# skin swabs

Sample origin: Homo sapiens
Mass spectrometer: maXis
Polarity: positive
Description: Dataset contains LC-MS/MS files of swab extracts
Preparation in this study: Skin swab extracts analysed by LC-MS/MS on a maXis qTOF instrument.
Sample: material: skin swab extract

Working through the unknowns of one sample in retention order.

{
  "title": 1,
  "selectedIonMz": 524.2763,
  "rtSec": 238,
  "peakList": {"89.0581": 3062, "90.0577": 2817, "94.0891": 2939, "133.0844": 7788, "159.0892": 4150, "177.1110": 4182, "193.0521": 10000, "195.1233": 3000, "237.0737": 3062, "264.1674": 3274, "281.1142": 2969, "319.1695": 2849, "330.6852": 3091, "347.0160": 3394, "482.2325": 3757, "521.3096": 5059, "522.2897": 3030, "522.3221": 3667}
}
Mass differences fit C3H6 to 482.2325. Fragments with one fitting formula: 89.0581 C4H9O2+.

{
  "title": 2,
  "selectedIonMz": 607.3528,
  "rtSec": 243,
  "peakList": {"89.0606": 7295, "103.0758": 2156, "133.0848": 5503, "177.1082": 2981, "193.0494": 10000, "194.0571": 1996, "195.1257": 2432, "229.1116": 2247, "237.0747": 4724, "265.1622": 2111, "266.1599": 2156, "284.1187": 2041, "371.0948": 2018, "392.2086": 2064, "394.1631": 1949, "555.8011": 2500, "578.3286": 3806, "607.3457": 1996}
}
Fragments with one fitting formula: 89.0606 C4H9O2+.

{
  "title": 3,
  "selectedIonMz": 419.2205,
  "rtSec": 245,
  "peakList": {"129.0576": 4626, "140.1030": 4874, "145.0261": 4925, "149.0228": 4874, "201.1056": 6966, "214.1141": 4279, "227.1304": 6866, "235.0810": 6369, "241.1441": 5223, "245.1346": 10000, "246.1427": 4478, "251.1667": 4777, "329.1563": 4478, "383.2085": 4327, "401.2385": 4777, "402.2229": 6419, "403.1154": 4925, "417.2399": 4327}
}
No annotation.

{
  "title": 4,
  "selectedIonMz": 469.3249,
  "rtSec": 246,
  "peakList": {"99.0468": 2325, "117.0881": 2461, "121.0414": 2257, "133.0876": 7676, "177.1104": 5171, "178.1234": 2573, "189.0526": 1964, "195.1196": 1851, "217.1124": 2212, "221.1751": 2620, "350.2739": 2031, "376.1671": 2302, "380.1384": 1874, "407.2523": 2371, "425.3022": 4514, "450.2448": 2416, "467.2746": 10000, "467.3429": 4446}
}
Unassigned.

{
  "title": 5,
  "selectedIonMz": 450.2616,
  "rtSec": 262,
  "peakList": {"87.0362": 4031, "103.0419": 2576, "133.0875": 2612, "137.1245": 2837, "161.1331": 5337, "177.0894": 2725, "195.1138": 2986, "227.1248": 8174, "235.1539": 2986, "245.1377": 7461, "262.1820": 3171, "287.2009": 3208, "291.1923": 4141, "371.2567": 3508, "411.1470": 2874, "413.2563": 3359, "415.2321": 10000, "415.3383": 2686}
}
Unknown.

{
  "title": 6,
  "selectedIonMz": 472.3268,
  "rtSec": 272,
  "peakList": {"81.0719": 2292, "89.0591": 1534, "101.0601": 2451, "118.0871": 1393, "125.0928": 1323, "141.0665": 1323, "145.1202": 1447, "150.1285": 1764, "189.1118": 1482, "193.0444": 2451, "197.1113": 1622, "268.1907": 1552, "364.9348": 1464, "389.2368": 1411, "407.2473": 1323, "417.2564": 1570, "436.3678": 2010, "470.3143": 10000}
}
Fragments with one fitting formula: 150.1285 C10H16N+, 118.0871 C5H12NO2+, 89.0591 C4H9O2+.

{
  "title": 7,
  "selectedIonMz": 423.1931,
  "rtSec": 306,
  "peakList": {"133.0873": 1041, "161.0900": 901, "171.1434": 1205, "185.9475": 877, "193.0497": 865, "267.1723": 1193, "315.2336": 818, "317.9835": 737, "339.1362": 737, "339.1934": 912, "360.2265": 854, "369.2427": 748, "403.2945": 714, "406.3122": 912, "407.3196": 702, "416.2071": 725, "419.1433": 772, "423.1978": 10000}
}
Tentative composition C20H32NaO8+. Another ion of the same compound would help confirm this.

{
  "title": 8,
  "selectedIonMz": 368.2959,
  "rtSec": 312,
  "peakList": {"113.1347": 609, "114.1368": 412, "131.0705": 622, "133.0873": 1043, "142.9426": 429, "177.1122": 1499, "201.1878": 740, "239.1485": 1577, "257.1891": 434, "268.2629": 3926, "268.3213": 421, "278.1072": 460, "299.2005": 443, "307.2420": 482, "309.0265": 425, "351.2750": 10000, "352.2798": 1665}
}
Tentative composition C18H42NO6+. A better scan would help confirm this. Confidence 0.83.
Peak assignments: m/z 131.0705 C6H11O3+; m/z 133.0873 C6H13O3+; m/z 177.1122 C8H17O4+; m/z 239.1485 C10H23O6+; m/z 268.2629 C17H34NO+; m/z 351.2750 C18H39O6+ (NH3 lost)

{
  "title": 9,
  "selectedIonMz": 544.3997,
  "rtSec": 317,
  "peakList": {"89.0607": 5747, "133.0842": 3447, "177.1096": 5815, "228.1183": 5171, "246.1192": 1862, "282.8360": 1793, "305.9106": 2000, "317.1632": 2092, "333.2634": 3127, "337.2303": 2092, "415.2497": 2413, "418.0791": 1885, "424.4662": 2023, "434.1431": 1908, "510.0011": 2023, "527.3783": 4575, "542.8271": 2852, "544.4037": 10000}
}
Fragments with one fitting formula: 89.0607 C4H9O2+.

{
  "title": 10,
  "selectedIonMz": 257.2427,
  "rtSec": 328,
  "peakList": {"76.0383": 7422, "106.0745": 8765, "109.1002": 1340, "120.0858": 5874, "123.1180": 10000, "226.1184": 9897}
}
Not annotated.

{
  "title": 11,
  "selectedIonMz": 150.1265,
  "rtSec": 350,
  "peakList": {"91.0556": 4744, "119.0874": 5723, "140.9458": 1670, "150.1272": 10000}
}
Tentative composition C10H16N+.

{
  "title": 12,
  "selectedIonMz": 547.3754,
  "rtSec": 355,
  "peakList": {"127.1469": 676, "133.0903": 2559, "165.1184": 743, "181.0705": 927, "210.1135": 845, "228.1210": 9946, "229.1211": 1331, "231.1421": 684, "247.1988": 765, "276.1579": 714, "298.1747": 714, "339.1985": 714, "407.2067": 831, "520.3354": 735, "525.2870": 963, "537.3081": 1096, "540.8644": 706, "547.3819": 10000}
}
Fragments with one fitting formula: 127.1469 C9H19+.

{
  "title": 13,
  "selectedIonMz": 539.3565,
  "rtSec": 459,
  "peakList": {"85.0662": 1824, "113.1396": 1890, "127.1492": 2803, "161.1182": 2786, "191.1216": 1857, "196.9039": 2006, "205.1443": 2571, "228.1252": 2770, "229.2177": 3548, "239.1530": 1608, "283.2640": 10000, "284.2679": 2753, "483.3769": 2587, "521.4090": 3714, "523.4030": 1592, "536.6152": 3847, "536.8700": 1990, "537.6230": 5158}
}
Fragments with one fitting formula: 127.1492 C9H19+, 85.0662 C5H9O+.

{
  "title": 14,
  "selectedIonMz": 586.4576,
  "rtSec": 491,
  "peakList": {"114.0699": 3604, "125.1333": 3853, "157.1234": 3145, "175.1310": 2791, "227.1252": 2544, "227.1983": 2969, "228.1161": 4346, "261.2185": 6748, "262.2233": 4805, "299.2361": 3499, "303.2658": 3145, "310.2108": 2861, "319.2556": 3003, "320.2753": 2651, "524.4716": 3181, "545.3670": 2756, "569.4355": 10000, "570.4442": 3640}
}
Mass differences fit NH3 to 569.4355. Fragments with one fitting formula: 125.1333 C9H17+.
